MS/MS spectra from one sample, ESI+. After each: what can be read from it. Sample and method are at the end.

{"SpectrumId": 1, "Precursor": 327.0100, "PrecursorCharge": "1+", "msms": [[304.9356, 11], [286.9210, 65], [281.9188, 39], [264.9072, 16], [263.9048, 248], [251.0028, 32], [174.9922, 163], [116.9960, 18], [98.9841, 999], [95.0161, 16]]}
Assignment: Ion formula probably C9H19Cl3O4P+. This scan alone may not settle the call. Estimated probability 0.72. Retention 4.5 min.
Structure candidates for C9H18Cl3O4P [M+H]+, most likely first: Tris(2-chloropropyl) phosphate, CC(Cl)COP(=O)(OCC(C)Cl)OCC(C)Cl: 24%; Tris(1-chloro-2-propyl)phosphate, CC(CCl)OP(=O)(OC(C)CCl)OC(C)CCl: 10%; bis(1-chloropropan-2-yl) 2-chloropropyl phosphate, CC(Cl)COP(=O)(OC(C)CCl)OC(C)CCl: 4%; 1-chloropropan-2-yl bis(2-chloropropyl) phosphate, CC(Cl)COP(=O)(OCC(C)Cl)OC(C)CCl: 3%; Tris(3-chloropropyl) phosphate, O=P(OCCCCl)(OCCCCl)OCCCCl: 3%; other: 56%

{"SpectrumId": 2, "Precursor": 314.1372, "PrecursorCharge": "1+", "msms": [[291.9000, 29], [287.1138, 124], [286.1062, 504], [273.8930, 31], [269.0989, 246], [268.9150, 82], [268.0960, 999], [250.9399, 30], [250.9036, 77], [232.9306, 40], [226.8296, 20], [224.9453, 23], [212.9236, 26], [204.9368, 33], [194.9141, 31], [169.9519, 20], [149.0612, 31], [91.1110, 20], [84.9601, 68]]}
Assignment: Likely Coumarin 314, CCOC(=O)c1cc2cc3c4c(c2oc1=O)CCCN4CCC3 (C18H19NO4, [M+H]+). Likely class: Coumarins and derivatives. This scan alone may not settle the call. Estimated probability 0.79. Retention 4.6 min.
Fragment ions: 286.1062: C16H16NO4+; 268.0960: C16H14NO3+
Structure candidates for C18H19NO4 [M+H]+, most likely first: Coumarin 314, CCOC(=O)c1cc2cc3c4c(c2oc1=O)CCCN4CCC3: 79%; other: 21%

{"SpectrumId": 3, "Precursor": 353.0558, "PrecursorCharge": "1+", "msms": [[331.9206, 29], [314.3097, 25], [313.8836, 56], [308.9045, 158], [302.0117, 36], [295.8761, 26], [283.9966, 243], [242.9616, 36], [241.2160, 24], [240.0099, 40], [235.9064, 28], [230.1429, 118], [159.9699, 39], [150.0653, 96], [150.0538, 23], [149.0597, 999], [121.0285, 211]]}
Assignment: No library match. Candidate ion formulas, none certain: C13H13N4O6S+ 0.20; C15H15Cl2N4O2+ 0.12. Retention 4.8 min.

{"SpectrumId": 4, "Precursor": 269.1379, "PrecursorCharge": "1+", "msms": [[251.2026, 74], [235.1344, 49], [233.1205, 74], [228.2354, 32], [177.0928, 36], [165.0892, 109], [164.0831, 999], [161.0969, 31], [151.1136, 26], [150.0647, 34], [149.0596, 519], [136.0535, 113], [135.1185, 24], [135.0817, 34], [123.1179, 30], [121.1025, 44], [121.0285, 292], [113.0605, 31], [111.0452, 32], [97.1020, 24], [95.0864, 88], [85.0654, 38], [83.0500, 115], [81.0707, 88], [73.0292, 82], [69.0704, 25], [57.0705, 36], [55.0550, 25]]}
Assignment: Ion formula probably C14H21O5+. Estimated probability 0.51. Retention 5.0 min.
Fragment ions: 149.0596: C9H9O2+; 121.1025: C9H13+; 121.0285: C7H5O2+; 95.0864: C7H11+; 83.0500: C5H7O+; 81.0707: C6H9+; 73.0292: C3H5O2+

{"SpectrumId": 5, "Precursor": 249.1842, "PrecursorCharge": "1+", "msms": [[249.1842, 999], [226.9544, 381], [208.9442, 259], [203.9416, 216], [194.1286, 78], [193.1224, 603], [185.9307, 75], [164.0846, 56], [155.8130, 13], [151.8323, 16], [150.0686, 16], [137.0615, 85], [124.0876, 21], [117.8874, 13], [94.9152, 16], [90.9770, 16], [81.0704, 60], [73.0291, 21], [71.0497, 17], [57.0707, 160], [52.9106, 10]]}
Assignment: Likely 3',5'-Bis(tert-butyl)-4'-hydroxyacetophenone, CC(=O)c1cc(C(C)(C)C)c(O)c(C(C)(C)C)c1 (C16H24O2, [M+H]+). Retention 5.2 min.

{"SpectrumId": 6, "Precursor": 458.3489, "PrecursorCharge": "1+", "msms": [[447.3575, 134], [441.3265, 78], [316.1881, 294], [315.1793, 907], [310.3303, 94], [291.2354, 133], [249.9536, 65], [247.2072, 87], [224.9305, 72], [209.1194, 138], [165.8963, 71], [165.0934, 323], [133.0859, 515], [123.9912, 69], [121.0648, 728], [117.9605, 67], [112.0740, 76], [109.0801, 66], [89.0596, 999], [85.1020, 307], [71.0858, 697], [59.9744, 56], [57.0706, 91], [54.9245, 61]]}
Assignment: [M+NH4]+ of C25H44O6; a weak lead is CCCCCCCCCc1ccc(OCCOCCOCCOCCOCCO)cc1 or something close to it. Likely class: Benzene and substituted derivatives. Estimated probability 0.51. Retention 5.2 min.
Fragment ions: 315.1793: C16H27O6+; 247.2072: C17H27O+; 121.0648: C8H9O+; 85.1020: C6H13+; 71.0858: C5H11+; 57.0706: C4H9+
Structure candidates for C25H44O6 [M+NH4]+, most likely first: CCCCCCC(C)(C)c1ccc(OCCOCCOCCOCCOCCO)cc1: 28%; CCCCCCCCCc1ccc(OCCOCCOCCOCCOCCO)cc1: 14%; other: 58%

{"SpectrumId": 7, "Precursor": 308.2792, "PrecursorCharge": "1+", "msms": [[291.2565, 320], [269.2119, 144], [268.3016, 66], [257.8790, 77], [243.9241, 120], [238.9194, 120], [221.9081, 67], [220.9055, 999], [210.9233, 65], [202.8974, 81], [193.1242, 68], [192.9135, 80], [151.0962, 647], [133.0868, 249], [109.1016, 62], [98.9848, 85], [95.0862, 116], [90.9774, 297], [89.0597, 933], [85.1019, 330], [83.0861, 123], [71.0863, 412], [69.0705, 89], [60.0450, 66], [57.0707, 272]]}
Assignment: Ion C16H38NO4+, likely [M+NH4]+ of C16H34O4; structure open. Likely class: Organooxygen compounds. Estimated probability 0.94. Retention 5.2 min.
Fragment ions: 151.0962: C6H15O4+; 109.1016: C8H13+; 95.0862: C7H11+; 85.1019: C6H13+; 83.0861: C6H11+; 71.0863: C5H11+; 69.0705: C5H9+; 57.0707: C4H9+
Structure candidates for C16H34O4 [M+NH4]+, most likely first: 2-[2-(2-decoxyethoxy)ethoxy]ethanol, CCCCCCCCCCOCCOCCOCCO: 15%; 2-[2-[2-(7-methylnonoxy)ethoxy]ethoxy]ethanol, CCC(C)CCCCCCOCCOCCOCCO: 4%; 2-[2-[2-(8-methylnonoxy)ethoxy]ethoxy]ethanol, CC(C)CCCCCCCOCCOCCOCCO: 3%; other: 78%

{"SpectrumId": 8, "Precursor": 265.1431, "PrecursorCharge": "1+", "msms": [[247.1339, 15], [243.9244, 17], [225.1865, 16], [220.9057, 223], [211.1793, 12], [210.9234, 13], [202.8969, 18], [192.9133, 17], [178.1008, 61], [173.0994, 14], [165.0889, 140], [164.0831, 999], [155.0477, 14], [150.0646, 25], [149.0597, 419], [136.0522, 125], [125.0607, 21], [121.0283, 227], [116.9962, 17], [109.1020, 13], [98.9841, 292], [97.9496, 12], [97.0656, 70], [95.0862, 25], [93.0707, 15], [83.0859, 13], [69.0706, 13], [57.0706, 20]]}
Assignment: Ion C15H21O4+, likely [M+H]+ of C15H20O4; structure open. Estimated probability 0.83. Retention 5.2 min.
Fragment ions: 149.0597: C9H9O2+; 121.0283: C7H5O2+; 97.0656: C6H9O+

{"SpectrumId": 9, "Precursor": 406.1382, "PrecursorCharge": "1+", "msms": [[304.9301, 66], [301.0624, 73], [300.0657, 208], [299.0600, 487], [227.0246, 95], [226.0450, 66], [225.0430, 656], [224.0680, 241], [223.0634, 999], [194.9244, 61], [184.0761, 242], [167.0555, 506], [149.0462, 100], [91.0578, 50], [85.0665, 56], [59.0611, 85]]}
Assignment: Likely siloxane background ion. Estimated probability 0.95. Retention 5.3 min.

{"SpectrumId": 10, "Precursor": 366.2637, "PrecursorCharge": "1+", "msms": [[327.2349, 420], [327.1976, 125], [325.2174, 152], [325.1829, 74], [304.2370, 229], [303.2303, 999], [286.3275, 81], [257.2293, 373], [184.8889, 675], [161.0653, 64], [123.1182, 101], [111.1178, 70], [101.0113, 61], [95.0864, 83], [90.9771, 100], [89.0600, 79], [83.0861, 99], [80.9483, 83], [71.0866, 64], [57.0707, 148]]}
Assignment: Composition C19H37NNaO4+; not identified further. Another ion of the same compound would help confirm this. Retention 5.3 min.

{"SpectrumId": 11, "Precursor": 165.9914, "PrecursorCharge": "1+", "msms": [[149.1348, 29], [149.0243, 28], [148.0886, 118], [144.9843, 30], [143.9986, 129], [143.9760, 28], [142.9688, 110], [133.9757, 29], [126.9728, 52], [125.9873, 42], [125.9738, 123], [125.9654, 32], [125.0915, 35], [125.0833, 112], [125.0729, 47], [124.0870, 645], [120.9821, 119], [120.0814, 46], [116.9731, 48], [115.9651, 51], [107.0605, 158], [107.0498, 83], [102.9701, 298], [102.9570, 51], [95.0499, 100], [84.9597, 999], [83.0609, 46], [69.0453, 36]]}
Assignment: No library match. No confident formula. Retention 5.3 min.

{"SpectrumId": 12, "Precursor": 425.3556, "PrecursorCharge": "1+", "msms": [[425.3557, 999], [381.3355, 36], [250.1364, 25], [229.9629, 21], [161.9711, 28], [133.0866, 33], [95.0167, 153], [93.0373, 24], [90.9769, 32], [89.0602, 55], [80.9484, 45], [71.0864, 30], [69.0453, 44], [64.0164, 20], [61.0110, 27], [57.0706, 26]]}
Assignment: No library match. No confident formula. Retention 5.4 min.

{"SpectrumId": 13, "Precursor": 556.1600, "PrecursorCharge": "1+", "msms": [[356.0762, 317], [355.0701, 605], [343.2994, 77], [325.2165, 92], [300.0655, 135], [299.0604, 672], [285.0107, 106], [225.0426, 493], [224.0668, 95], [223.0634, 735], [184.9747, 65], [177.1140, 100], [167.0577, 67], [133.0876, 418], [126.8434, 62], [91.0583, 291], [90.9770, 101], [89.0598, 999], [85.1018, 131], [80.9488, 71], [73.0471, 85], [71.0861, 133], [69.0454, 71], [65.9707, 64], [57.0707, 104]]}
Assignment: Likely siloxane background ion. Estimated probability 0.95. Retention 5.4 min.

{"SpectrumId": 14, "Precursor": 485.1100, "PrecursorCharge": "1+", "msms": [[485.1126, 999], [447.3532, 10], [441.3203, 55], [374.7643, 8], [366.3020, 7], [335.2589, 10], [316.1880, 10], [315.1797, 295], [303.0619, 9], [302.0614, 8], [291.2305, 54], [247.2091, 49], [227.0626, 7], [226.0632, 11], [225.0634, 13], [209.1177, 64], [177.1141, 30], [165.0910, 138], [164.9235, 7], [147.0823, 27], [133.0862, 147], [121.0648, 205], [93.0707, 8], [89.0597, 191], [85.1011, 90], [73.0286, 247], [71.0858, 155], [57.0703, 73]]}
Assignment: Composition C23H21F3N2NaO3S+; not identified further. Another ion of the same compound would help confirm this. Estimated probability 0.96. Retention 5.5 min.
Fragment ions: 485.1126: C23H21F3N2NaO3S+ precursor; 147.0823: C7H12FO2+; 85.1011: C6H13+; 73.0286: C3H5O2+; 71.0858: C5H11+; 57.0703: C4H9+

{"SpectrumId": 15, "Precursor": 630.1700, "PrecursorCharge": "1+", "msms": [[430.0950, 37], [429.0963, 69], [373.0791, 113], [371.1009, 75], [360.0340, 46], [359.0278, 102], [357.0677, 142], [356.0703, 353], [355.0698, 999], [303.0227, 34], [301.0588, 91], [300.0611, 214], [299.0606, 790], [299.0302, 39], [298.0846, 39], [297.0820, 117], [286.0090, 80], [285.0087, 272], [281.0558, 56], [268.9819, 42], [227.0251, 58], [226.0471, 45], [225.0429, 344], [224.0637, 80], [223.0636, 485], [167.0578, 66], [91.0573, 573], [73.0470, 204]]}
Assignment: Likely siloxane background ion. Estimated probability 0.95. Retention 5.6 min.

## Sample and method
MS platform: Q Exactive
Study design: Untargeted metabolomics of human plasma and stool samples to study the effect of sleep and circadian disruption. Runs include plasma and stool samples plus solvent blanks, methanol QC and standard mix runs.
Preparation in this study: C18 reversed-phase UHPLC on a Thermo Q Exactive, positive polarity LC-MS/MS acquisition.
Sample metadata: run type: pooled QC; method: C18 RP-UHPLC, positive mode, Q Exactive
Title: ONR HumanStudy
Repository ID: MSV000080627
